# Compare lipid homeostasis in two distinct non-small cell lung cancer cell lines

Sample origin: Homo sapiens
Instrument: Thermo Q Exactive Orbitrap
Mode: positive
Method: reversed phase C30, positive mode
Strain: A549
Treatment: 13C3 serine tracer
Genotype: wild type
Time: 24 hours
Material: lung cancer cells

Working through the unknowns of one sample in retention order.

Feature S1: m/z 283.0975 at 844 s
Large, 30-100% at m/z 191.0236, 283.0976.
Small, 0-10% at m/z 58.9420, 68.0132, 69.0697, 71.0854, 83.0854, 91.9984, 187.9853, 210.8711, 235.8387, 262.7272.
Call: Low-mass fragments fit 83.0854 C6H11+, 71.0854 C5H11+, 69.0697 C5H9+, 68.0132 C3H2NO+. No formula scored well. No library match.

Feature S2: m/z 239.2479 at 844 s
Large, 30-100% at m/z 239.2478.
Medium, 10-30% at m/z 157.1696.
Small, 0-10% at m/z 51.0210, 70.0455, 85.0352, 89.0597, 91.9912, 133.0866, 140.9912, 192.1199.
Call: Low-mass fragments fit 157.1696 C9H21N2+. No formula scored well. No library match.

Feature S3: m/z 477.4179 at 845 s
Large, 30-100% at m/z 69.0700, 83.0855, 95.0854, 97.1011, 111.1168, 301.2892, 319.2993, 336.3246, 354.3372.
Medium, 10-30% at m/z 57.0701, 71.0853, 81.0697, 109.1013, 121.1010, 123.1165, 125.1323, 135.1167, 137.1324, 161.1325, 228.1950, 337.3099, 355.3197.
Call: Low-mass fragments fit 161.1325 C12H17+, 137.1324 C10H17+, 135.1167 C10H15+, 125.1323 C9H17+, 123.1165 C9H15+, 121.1010 C9H13+, 111.1168 C8H15+, 109.1013 C8H13+, 97.1011 C7H13+, 95.0854 C7H11+, 83.0855 C6H11+, 81.0697 C6H9+, 71.0853 C5H11+, 69.0700 C5H9+, 57.0701 C4H9+. No formula scored well. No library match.

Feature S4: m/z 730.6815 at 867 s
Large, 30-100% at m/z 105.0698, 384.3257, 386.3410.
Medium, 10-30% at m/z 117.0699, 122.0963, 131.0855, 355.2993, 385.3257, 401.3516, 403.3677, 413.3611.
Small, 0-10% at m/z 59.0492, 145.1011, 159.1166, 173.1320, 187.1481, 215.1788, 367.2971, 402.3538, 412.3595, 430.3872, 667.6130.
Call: Low-mass fragments fit 145.1011 C11H13+, 131.0855 C10H11+, 122.0963 C8H12N+, 117.0699 C9H9+, 105.0698 C8H9+. Ranked ion formulas (unconfirmed): C46H88N3O3+ (86% of fragment height). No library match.

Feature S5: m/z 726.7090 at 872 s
Large, 30-100% at m/z 100.1120 [C6H14N+], 381.3835 [C24H49N2O+], 645.6277 [C42H81N2O2+ (loss of C2H11NO2)].
Medium, 10-30% at m/z 364.3568 [C24H46NO+].
Small, 0-10% at m/z 55.9108, 91.8790, 117.1383 [C6H17N2+], 354.7731, 390.9756, 645.0054.
Call: Ion formula probably C44H92N3O4+. This ion alone may not settle the call. (p = 0.77)

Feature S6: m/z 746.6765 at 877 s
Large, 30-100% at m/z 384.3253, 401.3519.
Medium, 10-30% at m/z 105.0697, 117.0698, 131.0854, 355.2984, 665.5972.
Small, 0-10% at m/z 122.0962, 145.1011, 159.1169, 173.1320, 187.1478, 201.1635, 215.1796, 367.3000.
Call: Low-mass fragments fit 131.0854 C10H11+, 117.0698 C9H9+, 105.0697 C8H9+. Ranked ion formulas (unconfirmed): C46H88N3O4+ (100% of fragment height). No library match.

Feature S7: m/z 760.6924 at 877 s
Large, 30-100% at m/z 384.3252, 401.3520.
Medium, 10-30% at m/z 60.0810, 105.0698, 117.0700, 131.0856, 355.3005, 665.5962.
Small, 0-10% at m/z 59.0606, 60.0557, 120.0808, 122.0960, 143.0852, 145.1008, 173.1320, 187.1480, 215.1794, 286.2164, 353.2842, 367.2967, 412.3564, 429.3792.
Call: Low-mass fragments fit 145.1008 C11H13+, 131.0856 C10H11+, 117.0700 C9H9+, 105.0698 C8H9+, 60.0810 C3H10N+, 59.0606 C2H7N2+. No formula scored well. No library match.

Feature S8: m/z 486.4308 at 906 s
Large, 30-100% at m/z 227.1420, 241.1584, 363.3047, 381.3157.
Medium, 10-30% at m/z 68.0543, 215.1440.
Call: Ranked ion formulas (unconfirmed): C32H56NO2+ (34% of fragment height). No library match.

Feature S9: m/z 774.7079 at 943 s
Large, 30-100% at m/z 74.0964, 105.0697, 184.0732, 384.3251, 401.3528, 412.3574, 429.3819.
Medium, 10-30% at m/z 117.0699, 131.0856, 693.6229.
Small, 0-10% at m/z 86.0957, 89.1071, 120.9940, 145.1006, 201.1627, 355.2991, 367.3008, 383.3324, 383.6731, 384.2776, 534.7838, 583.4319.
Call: Low-mass fragments fit 145.1006 C11H13+, 131.0856 C10H11+, 117.0699 C9H9+, 105.0697 C8H9+, 89.1071 C4H13N2+, 74.0964 C4H12N+. No formula scored well. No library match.

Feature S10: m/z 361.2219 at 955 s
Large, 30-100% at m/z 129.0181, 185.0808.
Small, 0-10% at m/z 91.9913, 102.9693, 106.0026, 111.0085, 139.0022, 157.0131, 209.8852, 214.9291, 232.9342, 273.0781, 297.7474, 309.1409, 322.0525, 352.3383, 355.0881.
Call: Low-mass fragments fit 157.0131 C6H5O5+, 129.0181 C5H5O4+. No formula scored well. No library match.

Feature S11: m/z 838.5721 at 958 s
Large, 30-100% at m/z 184.0733 [C5H15NO4P+].
Small, 0-10% at m/z 86.0964 [C5H12N+], 97.9626, 183.9344, 185.2055, 752.5731, 801.4012.
Call: A weak lead: PC 42:9, C50H82NO8P, [M+H-H2O]+. This scan alone may not settle the call. (p = 0.67)

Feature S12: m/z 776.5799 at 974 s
Large, 30-100% at m/z 184.0733 [C5H15NO4P+].
Small, 0-10% at m/z 86.0964 [C5H12N+].
Call: Likely formula C42H82NO9P ([M+H]+, ion C42H83NO9P+). Class: Glycerophospholipids. (p = 0.84)

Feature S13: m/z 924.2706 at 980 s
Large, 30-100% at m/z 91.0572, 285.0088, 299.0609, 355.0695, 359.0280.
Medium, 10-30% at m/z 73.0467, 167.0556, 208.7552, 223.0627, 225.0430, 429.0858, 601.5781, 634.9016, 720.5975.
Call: Reads as siloxane background ion. (p = 0.95)

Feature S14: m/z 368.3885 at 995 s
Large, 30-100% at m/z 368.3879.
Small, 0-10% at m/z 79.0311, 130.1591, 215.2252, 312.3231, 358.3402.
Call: Composition C24H50NO+; not identified further.

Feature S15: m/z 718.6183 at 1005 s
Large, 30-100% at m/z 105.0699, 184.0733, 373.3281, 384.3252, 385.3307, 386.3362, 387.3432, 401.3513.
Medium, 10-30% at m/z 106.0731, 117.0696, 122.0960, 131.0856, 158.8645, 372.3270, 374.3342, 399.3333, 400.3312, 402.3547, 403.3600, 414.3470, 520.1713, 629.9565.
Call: Low-mass fragments fit 131.0856 C10H11+, 122.0960 C8H12N+, 117.0696 C9H9+, 105.0699 C8H9+. No formula scored well. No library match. The spectrum may be mixed.

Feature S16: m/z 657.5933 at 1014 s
Large, 30-100% at m/z 105.0698 [C8H9+], 358.3099 [C24H40NO+], 384.3256 [C26H42NO+].
Medium, 10-30% at m/z 131.0855 [C10H11+], 375.3361 [C24H43N2O+], 401.3524 [C26H45N2O+].
Small, 0-10% at m/z 117.0697 [C9H9+], 122.0961 [C8H12N+], 145.1011, 187.1484, 355.2996 [C25H39O+], 367.2991, 639.5820.
Call: Ion formula probably C42H77N2O3+. (p = 0.65)

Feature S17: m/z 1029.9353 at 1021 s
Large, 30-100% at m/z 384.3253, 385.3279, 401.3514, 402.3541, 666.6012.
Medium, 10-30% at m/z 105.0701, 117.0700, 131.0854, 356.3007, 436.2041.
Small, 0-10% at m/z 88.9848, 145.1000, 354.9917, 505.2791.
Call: Low-mass fragments fit 131.0854 C10H11+, 117.0700 C9H9+, 105.0701 C8H9+. No formula scored well. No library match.

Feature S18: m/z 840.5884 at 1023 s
Large, 30-100% at m/z 184.0733 [C5H15NO4P+].
Small, 0-10% at m/z 86.0967 [C5H12N+], 172.9711, 174.0833, 216.2171.
Call: Probably PC 42:8, C50H84NO8P, as [M+H-H2O]+. (p = 0.81)

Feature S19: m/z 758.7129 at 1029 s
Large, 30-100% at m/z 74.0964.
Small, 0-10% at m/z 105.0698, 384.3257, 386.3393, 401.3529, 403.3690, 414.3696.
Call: Low-mass fragments fit 74.0964 C4H12N+. Ranked ion formulas (unconfirmed): C48H92N3O3+ (87% of fragment height); C46H97NO4P+ (95% of fragment height). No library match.

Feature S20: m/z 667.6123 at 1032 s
Large, 30-100% at m/z 100.1120 [C6H14N+], 105.0698 [C8H9+], 382.3858, 383.3925, 384.3260 [C26H42NO+], 384.4019, 386.3411 [C26H44NO+], 649.6505.
Medium, 10-30% at m/z 101.1153, 117.0699 [C9H9+], 117.1385 [C6H17N2+], 131.0854 [C10H11+], 355.2975, 381.3839 [C24H49N2O+], 385.4055.
Small, 0-10% at m/z 122.0962 [C8H12N+], 365.3593, 366.3651, 367.3751, 368.3793, 401.3507 [C26H45N2O+], 403.3682 [C26H47N2O+].
Call: Likely formula C44H80N2O3 ([M+H-H2O]+, ion C44H79N2O2+). This ion alone may not settle the call. (p = 0.73)

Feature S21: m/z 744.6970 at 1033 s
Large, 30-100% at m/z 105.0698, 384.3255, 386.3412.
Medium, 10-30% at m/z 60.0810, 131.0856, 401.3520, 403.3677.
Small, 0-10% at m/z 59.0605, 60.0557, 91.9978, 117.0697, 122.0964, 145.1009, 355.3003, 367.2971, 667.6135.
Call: Low-mass fragments fit 131.0856 C10H11+, 122.0964 C8H12N+, 117.0697 C9H9+, 105.0698 C8H9+, 60.0810 C3H10N+. Ranked ion formulas (unconfirmed): C47H90N3O3+ (96% of fragment height). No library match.

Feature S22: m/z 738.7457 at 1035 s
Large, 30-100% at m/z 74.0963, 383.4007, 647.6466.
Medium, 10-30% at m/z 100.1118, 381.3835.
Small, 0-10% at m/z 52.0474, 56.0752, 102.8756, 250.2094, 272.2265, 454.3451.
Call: Low-mass fragments fit 100.1118 C6H14N+, 74.0963 C4H12N+. No formula scored well. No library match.
